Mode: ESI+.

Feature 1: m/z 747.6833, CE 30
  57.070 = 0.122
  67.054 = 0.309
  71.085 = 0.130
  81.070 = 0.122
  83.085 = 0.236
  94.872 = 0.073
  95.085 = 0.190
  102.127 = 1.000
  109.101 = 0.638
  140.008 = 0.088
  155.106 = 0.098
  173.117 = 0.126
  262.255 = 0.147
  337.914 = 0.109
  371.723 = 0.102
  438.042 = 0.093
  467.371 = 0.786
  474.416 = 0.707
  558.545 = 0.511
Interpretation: Low-mass fragments fit 173.117 C9H17O3+, 155.106 C9H15O2+, 109.101 C8H13+, 102.127 C6H16N+, 95.085 C7H11+, 83.085 C6H11+, 81.070 C6H9+, 71.085 C5H11+, 67.054 C5H7+, 57.070 C4H9+. Retention time: 21.8 min.

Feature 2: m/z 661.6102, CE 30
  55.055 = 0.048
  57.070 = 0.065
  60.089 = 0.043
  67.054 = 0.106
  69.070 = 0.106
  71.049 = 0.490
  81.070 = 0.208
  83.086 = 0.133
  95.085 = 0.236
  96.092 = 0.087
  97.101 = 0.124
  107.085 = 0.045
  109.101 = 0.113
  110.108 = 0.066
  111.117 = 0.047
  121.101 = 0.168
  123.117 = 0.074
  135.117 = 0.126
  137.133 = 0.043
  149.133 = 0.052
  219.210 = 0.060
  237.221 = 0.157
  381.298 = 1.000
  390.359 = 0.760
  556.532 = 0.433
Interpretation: Low-mass fragments fit 149.133 C11H17+, 135.117 C10H15+, 123.117 C9H15+, 121.101 C9H13+, 109.101 C8H13+, 97.101 C7H13+, 95.085 C7H11+, 83.086 C6H11+, 81.070 C6H9+, 71.049 C4H7O+, 69.070 C5H9+, 67.054 C5H7+, 57.070 C4H9+. Retention time: 21.8 min.

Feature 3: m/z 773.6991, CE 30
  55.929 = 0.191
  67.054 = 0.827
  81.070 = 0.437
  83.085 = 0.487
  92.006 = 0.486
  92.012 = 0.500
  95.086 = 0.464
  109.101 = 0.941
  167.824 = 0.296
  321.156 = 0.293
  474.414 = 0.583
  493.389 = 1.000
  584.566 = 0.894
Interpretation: Low-mass fragments fit 109.101 C8H13+, 95.086 C7H11+, 83.085 C6H11+, 81.070 C6H9+, 67.054 C5H7+. Retention time: 21.9 min.

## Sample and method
Organism or sample type: Mus musculus
Mass spectrometer: Thermo Q Exactive Orbitrap
Preparation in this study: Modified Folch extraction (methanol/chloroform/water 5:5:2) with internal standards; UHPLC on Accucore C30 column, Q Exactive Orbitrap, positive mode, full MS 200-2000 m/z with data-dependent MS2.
Cobalamin: 500 nM
Genotype: Bckdha knockout
Treatment: iso-FA 16:0[D7] tracer
Time: 96 h
Strain: 3T3-L1
Dose: 100 uM
Material: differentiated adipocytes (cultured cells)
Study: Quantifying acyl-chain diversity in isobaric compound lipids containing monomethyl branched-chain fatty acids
